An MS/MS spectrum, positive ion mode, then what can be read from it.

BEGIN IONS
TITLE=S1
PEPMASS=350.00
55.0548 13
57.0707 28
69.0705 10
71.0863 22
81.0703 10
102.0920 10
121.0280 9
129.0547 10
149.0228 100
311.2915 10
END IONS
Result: Small ions: 129.0547 C6H9O3+, 81.0703 C6H9+. RT 703 s.

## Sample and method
Species named by the depositors: Water
Sample: material: drinking water passive sampler extract; method: in-house method, reversed-phase LC-HRMS
Repository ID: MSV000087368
